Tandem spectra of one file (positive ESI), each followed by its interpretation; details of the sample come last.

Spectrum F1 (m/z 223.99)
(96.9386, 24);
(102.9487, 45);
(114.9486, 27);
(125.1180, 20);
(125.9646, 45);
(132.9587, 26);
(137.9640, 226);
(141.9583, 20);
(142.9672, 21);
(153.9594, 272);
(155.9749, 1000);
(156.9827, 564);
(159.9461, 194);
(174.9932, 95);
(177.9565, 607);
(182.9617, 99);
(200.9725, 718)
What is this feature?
Reads as inorganic or metal-containing ion. Observed at 502 s.

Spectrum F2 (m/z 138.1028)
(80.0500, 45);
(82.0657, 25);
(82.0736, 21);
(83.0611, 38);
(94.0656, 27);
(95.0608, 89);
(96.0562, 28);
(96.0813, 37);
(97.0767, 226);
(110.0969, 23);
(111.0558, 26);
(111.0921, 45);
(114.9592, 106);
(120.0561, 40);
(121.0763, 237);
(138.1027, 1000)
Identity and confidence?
Not annotated. Observed at 503 s.

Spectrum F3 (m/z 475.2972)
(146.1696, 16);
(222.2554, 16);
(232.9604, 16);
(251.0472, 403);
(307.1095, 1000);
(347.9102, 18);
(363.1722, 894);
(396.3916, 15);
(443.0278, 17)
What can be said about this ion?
Not annotated. Observed at 503 s.

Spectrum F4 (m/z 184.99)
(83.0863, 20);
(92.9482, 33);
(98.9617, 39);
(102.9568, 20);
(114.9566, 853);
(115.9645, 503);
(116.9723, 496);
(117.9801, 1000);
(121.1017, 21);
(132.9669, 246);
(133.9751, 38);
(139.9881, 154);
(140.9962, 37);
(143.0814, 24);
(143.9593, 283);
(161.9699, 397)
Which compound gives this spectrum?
Reads as inorganic or metal-containing ion. Observed at 503 s.

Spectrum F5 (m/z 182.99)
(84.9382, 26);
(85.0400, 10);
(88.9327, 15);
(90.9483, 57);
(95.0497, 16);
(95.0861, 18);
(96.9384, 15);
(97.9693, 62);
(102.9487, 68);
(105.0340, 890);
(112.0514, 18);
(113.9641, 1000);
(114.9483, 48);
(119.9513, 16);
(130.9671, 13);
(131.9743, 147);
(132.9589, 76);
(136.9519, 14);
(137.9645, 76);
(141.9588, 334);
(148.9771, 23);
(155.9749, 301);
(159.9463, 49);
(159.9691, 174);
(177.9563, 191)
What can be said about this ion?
Reads as inorganic or metal-containing ion. Observed at 503 s.

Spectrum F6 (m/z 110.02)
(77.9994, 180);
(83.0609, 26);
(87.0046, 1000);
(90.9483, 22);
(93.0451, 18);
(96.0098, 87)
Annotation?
Reads as magnesium adduct ion (MgC2H4N3O+). This scan alone may not settle the call. Observed at 504 s.

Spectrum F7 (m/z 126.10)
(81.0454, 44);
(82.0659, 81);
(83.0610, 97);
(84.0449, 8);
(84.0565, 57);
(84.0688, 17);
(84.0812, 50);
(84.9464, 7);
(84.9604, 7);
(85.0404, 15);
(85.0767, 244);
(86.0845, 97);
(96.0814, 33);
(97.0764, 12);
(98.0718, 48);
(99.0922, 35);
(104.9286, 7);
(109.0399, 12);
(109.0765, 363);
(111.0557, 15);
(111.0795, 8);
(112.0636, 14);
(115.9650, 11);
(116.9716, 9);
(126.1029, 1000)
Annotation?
Not annotated. Observed at 505 s.

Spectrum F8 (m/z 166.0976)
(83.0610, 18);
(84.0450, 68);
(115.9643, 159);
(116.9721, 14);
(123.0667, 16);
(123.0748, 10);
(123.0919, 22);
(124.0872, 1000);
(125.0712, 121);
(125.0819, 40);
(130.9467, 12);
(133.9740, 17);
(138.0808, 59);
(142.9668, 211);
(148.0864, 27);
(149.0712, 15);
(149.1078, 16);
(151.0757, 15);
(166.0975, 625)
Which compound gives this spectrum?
Not annotated. Observed at 508 s.

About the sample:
Instrument: Q Exactive
Sample metadata: material: mixture of 137 standard compounds; dose: 100 pM; method: Q Exactive; run type: standard
Data set: 137 Standarts QE No Background
MassIVE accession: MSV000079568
